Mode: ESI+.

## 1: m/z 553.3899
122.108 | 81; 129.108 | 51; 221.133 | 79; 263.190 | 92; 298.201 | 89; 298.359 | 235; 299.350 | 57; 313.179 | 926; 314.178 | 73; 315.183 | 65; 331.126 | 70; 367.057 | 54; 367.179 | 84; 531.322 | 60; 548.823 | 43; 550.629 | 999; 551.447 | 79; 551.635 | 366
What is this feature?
Tentative composition C30H58NaO5S+. This scan alone may not settle the call. Much of the strong signal is not assigned to this ion. Observed at 7.8 min.

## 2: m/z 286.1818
80.944 | 43; 93.053 | 50; 142.079 | 40; 146.062 | 77; 147.065 | 146; 150.927 | 39; 159.062 | 70; 174.059 | 50; 175.063 | 565; 183.063 | 52; 186.055 | 544 C11H8NO2+; 188.072 | 134 C11H10NO2+ (C7H14 lost); 189.076 | 44; 198.095 | 79; 200.074 | 56; 202.086 | 89 C12H12NO2+ (C6H12 lost); 214.089 | 47; 226.118 | 43; 240.240 | 40; 270.185 | 71; 284.213 | 40; 286.180 | 999 C18H24NO2+ precursor
Identity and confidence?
Tentative composition C18H24NO2+. Observed at 7.8 min.
Candidates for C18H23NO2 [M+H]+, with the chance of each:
1-hydroxy-2-(non-1-en-1-yl)quinolin-4-one, CCCCCCCC=Cc1cc(=O)c2ccccc2n1O 14%
something else 86%

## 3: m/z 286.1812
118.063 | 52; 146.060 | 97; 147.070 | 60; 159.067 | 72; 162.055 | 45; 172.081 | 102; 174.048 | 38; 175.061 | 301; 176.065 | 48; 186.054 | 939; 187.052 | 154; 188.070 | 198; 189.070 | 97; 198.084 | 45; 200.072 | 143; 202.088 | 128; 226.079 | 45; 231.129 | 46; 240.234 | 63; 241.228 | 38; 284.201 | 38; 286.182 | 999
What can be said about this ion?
Probably not a sample metabolite as such: calcium adduct ion, CaC15H29NNa+. Observed at 8.0 min.

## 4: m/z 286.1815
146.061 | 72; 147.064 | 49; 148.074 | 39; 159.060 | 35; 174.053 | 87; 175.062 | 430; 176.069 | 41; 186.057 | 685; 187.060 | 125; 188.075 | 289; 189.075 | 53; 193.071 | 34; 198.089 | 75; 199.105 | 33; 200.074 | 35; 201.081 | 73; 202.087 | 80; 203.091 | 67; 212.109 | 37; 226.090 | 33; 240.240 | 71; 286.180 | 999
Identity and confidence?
Probably not a sample metabolite as such: calcium adduct ion, CaC15H29NNa+. Observed at 8.1 min.

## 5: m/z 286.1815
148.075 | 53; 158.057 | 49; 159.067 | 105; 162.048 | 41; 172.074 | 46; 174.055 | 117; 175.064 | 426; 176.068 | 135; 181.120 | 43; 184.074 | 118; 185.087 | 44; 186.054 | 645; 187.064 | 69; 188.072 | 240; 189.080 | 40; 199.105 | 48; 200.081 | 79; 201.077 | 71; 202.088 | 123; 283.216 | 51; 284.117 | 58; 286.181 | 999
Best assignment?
Probably not a sample metabolite as such: calcium adduct ion, CaC15H29NNa+. Observed at 8.2 min.

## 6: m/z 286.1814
96.046 | 44 C5H6NO+; 132.044 | 47 C8H6NO+; 146.063 | 183; 147.068 | 51; 156.084 | 60; 158.065 | 72; 160.042 | 55; 162.058 | 95; 174.061 | 95; 175.064 | 879; 186.055 | 503 C11H8NO2+; 187.060 | 108; 188.073 | 445 C11H10NO2+ (C7H14 lost); 189.084 | 65; 198.081 | 67; 200.075 | 111; 201.070 | 44; 202.091 | 86; 240.236 | 77; 284.179 | 46; 284.343 | 67; 286.181 | 999
What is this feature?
Likely formula C18H23NO2 ([M+H]+, ion C18H24NO2+). Likely class: Quinolines and derivatives. This scan alone may not settle the call. Observed at 8.2 min.
Candidates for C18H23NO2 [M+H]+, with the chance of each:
1-hydroxy-2-(non-1-en-1-yl)quinolin-4-one, CCCCCCCC=Cc1cc(=O)c2ccccc2n1O 30%
CCCCCCCC=Cc1[nH]c2ccccc2c(=O)c1O (in silico) 6%
something else 64%

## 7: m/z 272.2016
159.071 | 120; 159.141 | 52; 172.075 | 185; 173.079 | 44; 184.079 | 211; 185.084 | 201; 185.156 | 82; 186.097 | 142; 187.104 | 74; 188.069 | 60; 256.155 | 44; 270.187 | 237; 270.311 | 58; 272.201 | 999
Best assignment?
Likely formula C18H25NO ([M+H]+, ion C18H26NO+). Observed at 8.3 min.

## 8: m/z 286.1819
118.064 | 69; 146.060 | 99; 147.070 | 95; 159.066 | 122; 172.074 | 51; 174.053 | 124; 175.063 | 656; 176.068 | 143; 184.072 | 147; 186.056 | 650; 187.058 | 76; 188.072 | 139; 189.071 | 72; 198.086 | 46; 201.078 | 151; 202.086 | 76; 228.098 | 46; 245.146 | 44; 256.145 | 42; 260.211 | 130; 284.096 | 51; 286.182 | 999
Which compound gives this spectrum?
Probably not a sample metabolite as such: calcium adduct ion, CaC17H28N+. Observed at 8.3 min.

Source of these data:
Sample origin: Pseudomonas aeruginosa
Acquired on: microTOF LC
Study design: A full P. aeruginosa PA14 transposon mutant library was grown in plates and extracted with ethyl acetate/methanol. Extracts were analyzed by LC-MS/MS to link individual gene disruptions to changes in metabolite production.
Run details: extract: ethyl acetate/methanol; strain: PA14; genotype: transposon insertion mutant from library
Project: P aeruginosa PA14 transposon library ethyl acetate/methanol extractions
Keywords: proteomics
Accession: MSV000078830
